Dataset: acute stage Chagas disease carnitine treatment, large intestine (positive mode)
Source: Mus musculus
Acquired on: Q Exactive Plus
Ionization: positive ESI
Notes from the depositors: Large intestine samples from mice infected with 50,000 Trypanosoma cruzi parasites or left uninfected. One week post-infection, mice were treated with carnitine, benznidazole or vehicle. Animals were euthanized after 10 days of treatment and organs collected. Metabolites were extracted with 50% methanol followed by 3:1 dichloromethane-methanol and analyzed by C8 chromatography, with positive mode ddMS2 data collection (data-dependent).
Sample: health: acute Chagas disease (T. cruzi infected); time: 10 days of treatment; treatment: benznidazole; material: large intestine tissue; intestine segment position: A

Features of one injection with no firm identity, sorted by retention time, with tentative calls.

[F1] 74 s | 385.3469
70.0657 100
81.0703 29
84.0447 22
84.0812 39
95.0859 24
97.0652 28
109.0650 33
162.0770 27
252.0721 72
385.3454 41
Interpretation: Low-mass fragments fit 109.0650 C7H9O+, 97.0652 C6H9O+, 95.0859 C7H11+, 84.0812 C5H10N+, 84.0447 C4H6NO+, 81.0703 C6H9+, 70.0657 C4H8N+.

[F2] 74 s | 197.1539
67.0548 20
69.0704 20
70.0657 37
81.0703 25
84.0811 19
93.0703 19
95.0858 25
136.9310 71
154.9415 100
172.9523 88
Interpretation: Low-mass fragments fit 95.0858 C7H11+, 93.0703 C7H9+, 81.0703 C6H9+, 69.0704 C5H9+, 67.0548 C5H7+.

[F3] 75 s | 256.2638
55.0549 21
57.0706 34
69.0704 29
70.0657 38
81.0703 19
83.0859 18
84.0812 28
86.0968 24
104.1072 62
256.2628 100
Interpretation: C16H34NO+; most likely C16H33NO as [M+H]+. No structure assigned. A better scan would help confirm this.
Candidates for C16H33NO [M+H]+, with the chance of each: 21% Palmitamide, CCCCCCCCCCCCCCCC(N)=O | 79% not listed
Fragment ions: 256.2628 = precursor | 104.1072 = C5H14NO+ | 86.0968 = C5H12N+ | 84.0812 = C5H10N+ | 83.0859 = C6H11+ | 81.0703 = C6H9+ | 70.0657 = C4H8N+ | 69.0704 = C5H9+ | 57.0706 = C4H9+ | 55.0549 = C4H7+

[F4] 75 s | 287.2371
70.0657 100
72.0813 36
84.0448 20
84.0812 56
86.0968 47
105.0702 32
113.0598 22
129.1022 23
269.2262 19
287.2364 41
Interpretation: Losses from the precursor: H2O to 269.2262. Low-mass fragments fit 105.0702 C8H9+, 86.0968 C5H12N+, 84.0812 C5H10N+, 84.0448 C4H6NO+, 72.0813 C4H10N+, 70.0657 C4H8N+.

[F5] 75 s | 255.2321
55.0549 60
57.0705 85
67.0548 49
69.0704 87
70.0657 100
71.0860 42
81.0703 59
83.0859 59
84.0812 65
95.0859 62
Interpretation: Low-mass fragments fit 95.0859 C7H11+, 83.0859 C6H11+, 81.0703 C6H9+, 71.0860 C5H11+, 69.0704 C5H9+, 67.0548 C5H7+, 57.0705 C4H9+, 55.0549 C4H7+.

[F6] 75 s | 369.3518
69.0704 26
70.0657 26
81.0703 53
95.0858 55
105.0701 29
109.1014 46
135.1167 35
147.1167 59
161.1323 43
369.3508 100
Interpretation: Low-mass fragments fit 161.1323 C12H17+, 147.1167 C11H15+, 135.1167 C10H15+, 109.1014 C8H13+, 105.0701 C8H9+, 95.0858 C7H11+, 81.0703 C6H9+, 70.0657 C4H8N+, 69.0704 C5H9+.

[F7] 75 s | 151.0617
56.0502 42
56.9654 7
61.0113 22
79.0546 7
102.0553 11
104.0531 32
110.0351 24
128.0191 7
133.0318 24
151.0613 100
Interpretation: Composition C6H7N4O+; not identified further.

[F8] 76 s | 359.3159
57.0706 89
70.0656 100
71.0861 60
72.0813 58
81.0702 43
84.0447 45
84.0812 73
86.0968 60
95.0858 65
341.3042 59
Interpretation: Low-mass fragments fit 95.0858 C7H11+, 86.0968 C5H12N+, 84.0812 C5H10N+, 84.0447 C4H6NO+, 81.0702 C6H9+, 72.0813 C4H10N+, 71.0861 C5H11+, 70.0656 C4H8N+, 57.0706 C4H9+.

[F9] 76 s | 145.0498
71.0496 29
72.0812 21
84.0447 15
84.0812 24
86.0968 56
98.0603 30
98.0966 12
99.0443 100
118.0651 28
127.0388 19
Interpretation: Losses from the precursor: H2O to 127.0388, CH2O2 to 99.0443, C2H2O3 to 71.0496. Low-mass fragments fit 99.0443 C5H7O2+, 84.0447 C4H6NO+, 71.0496 C4H7O+.

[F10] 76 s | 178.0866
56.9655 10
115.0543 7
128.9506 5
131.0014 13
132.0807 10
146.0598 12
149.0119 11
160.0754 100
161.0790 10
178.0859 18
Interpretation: Likely 5-Hydroxytryptophol, OCCc1c[nH]c2ccc(O)cc12 (C10H11NO2, [M+H]+). Likely class: Indoles and derivatives.
Candidates for C10H11NO2 [M+H]+, with the chance of each: 82% 5-Hydroxytryptophol, OCCc1c[nH]c2ccc(O)cc12 | 18% not listed
Fragment ions: 178.0859 = precursor | 160.0754 = C10H10NO+ loss of H2O | 146.0598 = C9H8NO+ loss of CH4O | 132.0807 = C9H10N+ loss of CH2O2 | 115.0543 = C9H7+ loss of CH5NO2

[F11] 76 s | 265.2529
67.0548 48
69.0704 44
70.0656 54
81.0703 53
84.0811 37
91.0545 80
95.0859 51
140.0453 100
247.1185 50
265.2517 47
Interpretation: Low-mass fragments fit 95.0859 C7H11+, 81.0703 C6H9+, 69.0704 C5H9+, 67.0548 C5H7+.

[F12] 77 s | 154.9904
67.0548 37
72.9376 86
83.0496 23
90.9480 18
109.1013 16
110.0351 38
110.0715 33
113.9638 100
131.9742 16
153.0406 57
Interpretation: Probably not a sample metabolite as such: iron adduct ion, FeC4H7N2O+.

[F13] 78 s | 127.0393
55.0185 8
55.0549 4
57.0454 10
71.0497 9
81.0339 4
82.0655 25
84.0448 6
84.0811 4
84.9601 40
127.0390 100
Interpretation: Losses from the precursor: CH2O2 to 81.0339. Low-mass fragments fit 81.0339 C5H5O+, 71.0497 C4H7O+, 57.0454 C2H5N2+, 55.0549 C4H7+, 55.0185 C3H3O+.

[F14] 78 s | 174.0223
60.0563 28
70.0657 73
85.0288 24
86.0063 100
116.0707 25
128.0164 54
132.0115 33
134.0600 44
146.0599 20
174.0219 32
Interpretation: Tentative composition C6H8NO3S+. The call may need more than this one scan.
Candidates for C6H7NO3S [M+H]+, with the chance of each: 12% 7-oxo-4-thia-1-azabicyclo[3.2.0]heptane-2-carboxylic acid, O=C(O)C1CSC2CC(=O)N21 | 12% CC(=O)C1=NC(C(=O)O)CS1 (in silico) | 3% 7-oxo-4-thia-1-azabicyclo[3.2.0]heptane-3-carboxylic acid, O=C(O)C1CN2C(=O)CC2S1 | 73% not listed
Fragment ions: 174.0219 = precursor | 132.0115 = C4H6NO2S+ loss of C2H2O | 128.0164 = C5H6NOS+ loss of CH2O2 | 86.0063 = C3H4NS+ loss of C3H4O3 | 85.0288 = C4H5O2+ loss of C2H3NOS | 70.0657 = C4H8N+

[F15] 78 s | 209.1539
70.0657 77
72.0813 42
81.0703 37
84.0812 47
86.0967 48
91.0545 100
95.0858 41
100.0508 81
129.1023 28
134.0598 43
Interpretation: Low-mass fragments fit 95.0858 C7H11+, 91.0545 C7H7+, 86.0967 C5H12N+, 81.0703 C6H9+, 72.0813 C4H10N+.

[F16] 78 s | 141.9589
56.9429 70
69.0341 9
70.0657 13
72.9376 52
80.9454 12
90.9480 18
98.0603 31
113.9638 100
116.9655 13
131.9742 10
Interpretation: Probably not a sample metabolite as such: iron adduct ion, FeC3H4NO2+.

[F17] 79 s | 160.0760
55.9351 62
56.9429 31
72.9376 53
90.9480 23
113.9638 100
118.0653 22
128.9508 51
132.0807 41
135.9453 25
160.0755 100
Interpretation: Composition C10H10NO+; not identified further. Another ion of the same compound would help confirm this. Much of the strong signal is not assigned to this ion.

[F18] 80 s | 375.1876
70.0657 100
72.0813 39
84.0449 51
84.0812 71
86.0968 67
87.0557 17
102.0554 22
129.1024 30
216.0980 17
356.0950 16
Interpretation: C15H27N4O7+; most likely C15H26N4O7 as [M+H]+. No structure assigned.
Candidates for C15H26N4O7 [M+H]+, with the chance of each: 7% Gln-Asp-Ile, CCC(C)C(NC(=O)C(CC(=O)O)NC(=O)C(N)CCC(N)=O)C(=O)O | 3% Asn-Glu-Ile, CCC(C)C(NC(=O)C(CCC(=O)O)NC(=O)C(N)CC(N)=O)C(=O)O | 90% not listed
Fragment ions: 216.0980 = C8H14N3O4+ | 129.1024 = C6H13N2O+ | 102.0554 = C4H8NO2+ | 87.0557 = C3H7N2O+ | 86.0968 = C5H12N+ | 84.0812 = C5H10N+ | 84.0449 = C4H6NO+ | 72.0813 = C4H10N+ | 70.0657 = C4H8N+

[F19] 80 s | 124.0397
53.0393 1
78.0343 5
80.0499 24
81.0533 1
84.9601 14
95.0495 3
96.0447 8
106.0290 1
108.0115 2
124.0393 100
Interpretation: [M+H]+ of C6H5NO2; probably nicotinic acid, O=C(O)c1cccnc1 or a near isomer. Likely class: Pyridines and derivatives.
Candidates for C6H5NO2 [M+H]+, with the chance of each: 46% nicotinic acid, O=C(O)c1cccnc1 | 54% not listed
Fragment ions: 124.0393 = precursor | 106.0290 = C6H4NO+ loss of H2O | 96.0447 = C5H6NO+ loss of CO | 80.0499 = C5H6N+ loss of CO2 | 78.0343 = C5H4N+ loss of CH2O2

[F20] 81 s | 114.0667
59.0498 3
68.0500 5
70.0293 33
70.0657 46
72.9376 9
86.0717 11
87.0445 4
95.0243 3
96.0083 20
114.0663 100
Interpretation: Tentative composition C4H8N3O+.

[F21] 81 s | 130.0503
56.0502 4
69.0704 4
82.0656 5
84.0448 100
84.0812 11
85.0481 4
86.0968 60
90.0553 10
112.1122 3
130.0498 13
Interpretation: [M+H]+ of C5H7NO3; probably Pyroglutamic acid, O=C1CCC(C(=O)O)N1 or a near isomer. Likely class: Carboxylic acids and derivatives.
Candidates for C5H7NO3 [M+H]+, with the chance of each: 39% Pyroglutamic acid, O=C1CCC(C(=O)O)N1 | 3% 4-hydroxy-2,3-dihydro-1H-pyrrole-2-carboxylic acid, O=C(O)C1CC(O)=CN1 | 58% not listed
Fragment ions: 130.0498 = precursor | 84.0448 = C4H6NO+ loss of CH2O2

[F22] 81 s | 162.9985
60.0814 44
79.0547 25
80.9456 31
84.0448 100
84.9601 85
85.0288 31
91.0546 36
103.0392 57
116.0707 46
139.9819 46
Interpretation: Reads as inorganic or metal-containing ion. A better scan would help confirm this.

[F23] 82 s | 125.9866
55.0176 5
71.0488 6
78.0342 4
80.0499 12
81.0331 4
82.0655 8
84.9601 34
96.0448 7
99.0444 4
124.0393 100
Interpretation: Unknown.

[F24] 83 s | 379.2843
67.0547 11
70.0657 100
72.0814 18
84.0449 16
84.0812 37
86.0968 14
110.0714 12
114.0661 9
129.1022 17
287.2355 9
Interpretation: Low-mass fragments fit 114.0661 C4H8N3O+, 110.0714 C5H8N3+, 86.0968 C5H12N+, 84.0812 C5H10N+, 84.0449 C4H6NO+, 72.0814 C4H10N+, 70.0657 C4H8N+, 67.0547 C5H7+.

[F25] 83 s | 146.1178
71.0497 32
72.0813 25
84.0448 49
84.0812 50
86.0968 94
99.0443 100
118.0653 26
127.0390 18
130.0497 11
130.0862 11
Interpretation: Composition C7H16NO2+; not identified further.
Fragment ions: 130.0862 = C6H12NO2+ loss of CH4 | 86.0968 = C5H12N+ loss of C2H4O2 | 84.0812 = C5H10N+ loss of C2H6O2 | 84.0448 = C4H6NO+ loss of C3H10O | 72.0813 = C4H10N+ loss of C3H6O2 | 71.0497 = C4H7O+ loss of C3H9NO

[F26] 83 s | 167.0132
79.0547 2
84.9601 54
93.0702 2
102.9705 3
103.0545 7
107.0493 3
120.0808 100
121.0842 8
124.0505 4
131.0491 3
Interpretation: Probably not a sample metabolite as such: calcium adduct ion, CaC5H7N2O2+. A better scan would help confirm this.

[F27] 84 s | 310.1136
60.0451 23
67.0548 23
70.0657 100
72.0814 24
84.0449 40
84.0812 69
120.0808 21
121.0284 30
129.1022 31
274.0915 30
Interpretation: Tentatively N-acetylneuraminate, CC(=O)NC1C(O)CC(O)(C(=O)O)OC1C(O)C(O)CO (C11H19NO9, [M+H]+).
Candidates for C11H19NO9 [M+H]+, with the chance of each: 67% N-acetylneuraminate, CC(=O)NC1C(O)CC(O)(C(=O)O)OC1C(O)C(O)CO | 9% Aceneuramic acid, CC(=O)NC(C(O)CC(=O)C(=O)O)C(O)C(O)C(O)CO | 24% not listed
Fragment ions: 274.0915 = C11H16NO7+ loss of 2 H2O | 121.0284 = C7H5O2+ | 120.0808 = C8H10N+ | 84.0812 = C5H10N+ | 84.0449 = C4H6NO+ | 72.0814 = C4H10N+ | 70.0657 = C4H8N+ | 67.0548 = C5H7+ | 60.0451 = C2H6NO+

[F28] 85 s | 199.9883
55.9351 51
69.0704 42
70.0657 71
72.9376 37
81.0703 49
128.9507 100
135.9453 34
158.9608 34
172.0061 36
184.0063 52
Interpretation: Probably not a sample metabolite as such: iron adduct ion, FeC5H8N2O3+.

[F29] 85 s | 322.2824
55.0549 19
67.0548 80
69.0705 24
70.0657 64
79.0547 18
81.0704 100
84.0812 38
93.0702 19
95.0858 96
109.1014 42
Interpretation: Low-mass fragments fit 109.1014 C8H13+, 95.0858 C7H11+, 93.0702 C7H9+, 84.0812 C5H10N+, 81.0704 C6H9+, 79.0547 C6H7+, 70.0657 C4H8N+, 69.0705 C5H9+, 67.0548 C5H7+, 55.0549 C4H7+.

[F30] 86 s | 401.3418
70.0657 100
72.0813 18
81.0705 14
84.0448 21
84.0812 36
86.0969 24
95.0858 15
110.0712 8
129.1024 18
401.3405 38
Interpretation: Low-mass fragments fit 110.0712 C5H8N3+, 95.0858 C7H11+, 86.0969 C5H12N+, 84.0812 C5H10N+, 84.0448 C4H6NO+, 81.0705 C6H9+, 72.0813 C4H10N+, 70.0657 C4H8N+.
